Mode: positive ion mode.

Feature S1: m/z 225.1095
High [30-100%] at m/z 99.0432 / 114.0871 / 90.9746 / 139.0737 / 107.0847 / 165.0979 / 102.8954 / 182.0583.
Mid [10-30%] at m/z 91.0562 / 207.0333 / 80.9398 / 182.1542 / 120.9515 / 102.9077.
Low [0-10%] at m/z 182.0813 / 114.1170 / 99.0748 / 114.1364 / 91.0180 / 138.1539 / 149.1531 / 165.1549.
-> Best ion formula, uncertain: C10H18NaO4+. Much of the strong signal is not assigned to this ion. It comes off at 11.5 min.

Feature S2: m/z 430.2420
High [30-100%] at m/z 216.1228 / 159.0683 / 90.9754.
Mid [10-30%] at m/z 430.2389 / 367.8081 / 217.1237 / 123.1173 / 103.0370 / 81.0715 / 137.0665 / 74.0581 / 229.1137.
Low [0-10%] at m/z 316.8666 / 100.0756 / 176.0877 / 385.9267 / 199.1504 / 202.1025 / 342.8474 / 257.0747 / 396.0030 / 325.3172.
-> Tentatively COC(=O)CCC(=O)OCCN1C(C)(C)CC(OC(=O)CCC(=O)OC)CC1(C)C (C21H35NO8, [M+H]+). A better scan would help confirm this. It comes off at 11.4 min.
Candidates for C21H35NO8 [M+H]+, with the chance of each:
  COC(=O)CCC(=O)OCCN1C(C)(C)CC(OC(=O)CCC(=O)OC)CC1(C)C, p=0.67
  none of these, p=0.33
Fragment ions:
  100.0756 = C5H10NO+
  123.1173 = C9H15+
  159.0683 = C10H9NO+•
  216.1228 = C10H18NO4+
  430.2389 = precursor

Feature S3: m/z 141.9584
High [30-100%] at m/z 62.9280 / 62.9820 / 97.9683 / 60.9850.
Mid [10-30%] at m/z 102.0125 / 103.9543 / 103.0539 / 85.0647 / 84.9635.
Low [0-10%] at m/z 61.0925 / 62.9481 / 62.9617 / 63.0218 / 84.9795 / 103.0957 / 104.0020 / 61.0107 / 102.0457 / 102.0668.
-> Reads as inorganic or metal-containing ion. It comes off at 11.5 min.

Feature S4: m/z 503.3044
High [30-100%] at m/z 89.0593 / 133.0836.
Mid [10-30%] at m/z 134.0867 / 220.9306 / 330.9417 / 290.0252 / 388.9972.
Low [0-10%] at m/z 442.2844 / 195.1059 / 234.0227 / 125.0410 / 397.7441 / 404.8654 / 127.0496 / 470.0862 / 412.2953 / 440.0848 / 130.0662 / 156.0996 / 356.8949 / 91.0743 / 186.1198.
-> [M+H]+ of C22H46O12, probably undecaethylene glycol, OCCOCCOCCOCCOCCOCCOCCOCCOCCOCCOCCO. Much of the strong signal is not assigned to this ion. It comes off at 11.4 min.

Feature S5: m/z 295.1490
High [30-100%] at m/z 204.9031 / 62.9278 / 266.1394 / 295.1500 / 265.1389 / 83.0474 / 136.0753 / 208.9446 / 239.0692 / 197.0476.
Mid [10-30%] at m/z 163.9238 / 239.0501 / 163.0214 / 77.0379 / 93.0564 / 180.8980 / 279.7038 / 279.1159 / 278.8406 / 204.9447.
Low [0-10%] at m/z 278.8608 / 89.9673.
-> Losses from the precursor: CH2O to 265.1389. Fragments with one fitting formula: 77.0379 C6H5+. No confident formula. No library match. It comes off at 11.6 min.

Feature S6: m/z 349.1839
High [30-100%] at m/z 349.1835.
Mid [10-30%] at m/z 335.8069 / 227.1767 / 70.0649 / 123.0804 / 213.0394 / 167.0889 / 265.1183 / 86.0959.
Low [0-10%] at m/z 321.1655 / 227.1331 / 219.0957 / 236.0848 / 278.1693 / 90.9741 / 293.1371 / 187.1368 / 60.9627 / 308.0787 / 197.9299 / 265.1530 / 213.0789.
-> Fragments with one fitting formula: 123.0804 C8H11O+, 86.0959 C5H12N+, 70.0649 C4H8N+. Often a marker: 86.0959 (leucine or isoleucine immonium), 70.0649 (proline immonium); isomers are possible. No confident formula. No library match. It comes off at 11.5 min.

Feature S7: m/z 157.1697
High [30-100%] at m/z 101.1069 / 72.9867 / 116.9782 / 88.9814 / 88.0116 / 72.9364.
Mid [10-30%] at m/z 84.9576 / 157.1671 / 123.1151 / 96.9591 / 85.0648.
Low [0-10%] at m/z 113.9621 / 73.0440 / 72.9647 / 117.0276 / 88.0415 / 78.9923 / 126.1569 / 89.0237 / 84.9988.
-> Best ion formula, uncertain: C9H21N2+. Much of the strong signal is not assigned to this ion. It comes off at 11.4 min.

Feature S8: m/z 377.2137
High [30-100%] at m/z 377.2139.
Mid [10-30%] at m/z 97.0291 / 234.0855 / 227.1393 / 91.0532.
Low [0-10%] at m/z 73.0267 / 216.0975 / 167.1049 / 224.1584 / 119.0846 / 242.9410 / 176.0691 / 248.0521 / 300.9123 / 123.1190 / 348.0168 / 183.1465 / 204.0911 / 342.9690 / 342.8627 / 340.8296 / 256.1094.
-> Fragments with one fitting formula: 119.0846 C9H11+, 97.0291 C5H5O2+, 91.0532 C7H7+. Often a marker: 91.0532 (benzyl or tropylium); isomers are possible. No confident formula. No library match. It comes off at 11.5 min.

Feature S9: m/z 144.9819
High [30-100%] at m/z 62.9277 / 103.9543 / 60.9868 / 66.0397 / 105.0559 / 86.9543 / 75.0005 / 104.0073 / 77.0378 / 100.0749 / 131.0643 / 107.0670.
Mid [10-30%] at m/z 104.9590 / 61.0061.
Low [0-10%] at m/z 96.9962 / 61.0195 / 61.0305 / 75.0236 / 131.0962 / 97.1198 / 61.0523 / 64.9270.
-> Reads as inorganic or metal-containing ion. A better scan would help confirm this. It comes off at 11.5 min.

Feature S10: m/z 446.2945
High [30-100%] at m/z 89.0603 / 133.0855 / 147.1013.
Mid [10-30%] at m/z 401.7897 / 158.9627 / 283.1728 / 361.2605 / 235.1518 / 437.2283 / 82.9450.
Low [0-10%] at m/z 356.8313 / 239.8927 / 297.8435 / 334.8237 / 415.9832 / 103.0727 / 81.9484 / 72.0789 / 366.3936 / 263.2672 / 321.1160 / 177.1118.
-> Best ion formula, uncertain: C19H44NO10+. It comes off at 11.4 min.
Candidates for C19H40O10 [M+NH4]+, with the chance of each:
  nonaethylene glycol monomethyl ether, COCCOCCOCCOCCOCCOCCOCCOCCOCCO, p=0.38
  none of these, p=0.62
Fragment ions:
  89.0603 = C4H9O2+
  133.0855 = C6H13O3+
  147.1013 = C7H15O3+
  177.1118 = C8H17O4+

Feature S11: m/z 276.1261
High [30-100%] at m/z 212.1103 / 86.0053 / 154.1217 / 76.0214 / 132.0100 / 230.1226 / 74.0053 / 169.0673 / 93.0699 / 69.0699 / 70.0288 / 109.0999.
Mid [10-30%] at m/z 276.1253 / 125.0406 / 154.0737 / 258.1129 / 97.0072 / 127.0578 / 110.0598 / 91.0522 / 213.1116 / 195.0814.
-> Ion C12H22NO4S+, likely [M+H]+ of C12H21NO4S; structure open. It comes off at 11.4 min.
Candidates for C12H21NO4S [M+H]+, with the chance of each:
  2-(7-carboxyheptyl)-1,3-thiazolidine-4-carboxylic acid, O=C(O)CCCCCCCC1NC(C(=O)O)CS1, p=0.20
  C=CCS(=O)(=O)NCC1(CC(=O)O)CCCCC1, p=0.04
  none of these, p=0.76
Fragment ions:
  69.0699 = C5H9+
  70.0288 = C3H4NO+
  74.0053 = C2H4NS+
  76.0214 = C2H6NS+
  86.0053 = C3H4NS+ (C9H18O4 lost)
  93.0699 = C7H9+ (C5H13NO4S lost)
  110.0598 = C6H8NO+ (C6H14O3S lost)
  127.0578 = C7H11S+ (C5H11NO4 lost)
  154.1217 = C9H16NO+ (C3H6O3S lost)
  169.0673 = C9H13OS+ (C3H9NO3 lost)
  212.1103 = C11H18NOS+ (CH2O2 + H2O lost)
  276.1253 = precursor

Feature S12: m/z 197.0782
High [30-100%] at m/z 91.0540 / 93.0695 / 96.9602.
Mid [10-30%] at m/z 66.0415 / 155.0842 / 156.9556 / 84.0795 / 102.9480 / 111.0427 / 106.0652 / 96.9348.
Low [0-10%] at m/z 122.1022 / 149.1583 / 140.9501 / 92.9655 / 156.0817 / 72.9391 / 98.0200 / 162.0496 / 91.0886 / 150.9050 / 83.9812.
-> Fragments with one fitting formula: 106.0652 C7H8N+. No confident formula. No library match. It comes off at 11.4 min.

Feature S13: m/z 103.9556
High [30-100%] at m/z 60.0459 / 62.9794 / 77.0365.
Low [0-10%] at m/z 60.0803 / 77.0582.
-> Reads as inorganic or metal-containing ion. A better scan would help confirm this. It comes off at 11.6 min.

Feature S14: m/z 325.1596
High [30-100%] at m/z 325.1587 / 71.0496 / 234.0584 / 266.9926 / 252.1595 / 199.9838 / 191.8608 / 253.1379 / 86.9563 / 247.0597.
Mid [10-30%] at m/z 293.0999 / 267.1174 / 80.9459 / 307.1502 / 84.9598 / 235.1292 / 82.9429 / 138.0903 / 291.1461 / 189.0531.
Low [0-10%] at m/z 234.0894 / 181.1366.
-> Losses from the precursor: H2O to 307.1502. Fragments with one fitting formula: 71.0496 C4H7O+. No confident formula. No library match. It comes off at 11.4 min.

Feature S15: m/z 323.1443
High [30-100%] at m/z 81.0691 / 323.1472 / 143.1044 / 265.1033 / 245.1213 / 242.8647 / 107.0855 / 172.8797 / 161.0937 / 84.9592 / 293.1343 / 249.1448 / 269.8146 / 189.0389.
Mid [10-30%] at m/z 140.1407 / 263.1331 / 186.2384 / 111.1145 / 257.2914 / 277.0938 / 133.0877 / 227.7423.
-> Losses from the precursor: CH2O to 293.1343, C2H2O3 to 249.1448. Fragments with one fitting formula: 107.0855 C8H11+, 81.0691 C6H9+. No confident formula. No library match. It comes off at 11.6 min.

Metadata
Organism: Homo sapiens
Acquired on: 6540 Q-TOF LC/MS
Material: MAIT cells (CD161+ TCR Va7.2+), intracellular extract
Time: 16 h
Treatment: unstimulated control
Study: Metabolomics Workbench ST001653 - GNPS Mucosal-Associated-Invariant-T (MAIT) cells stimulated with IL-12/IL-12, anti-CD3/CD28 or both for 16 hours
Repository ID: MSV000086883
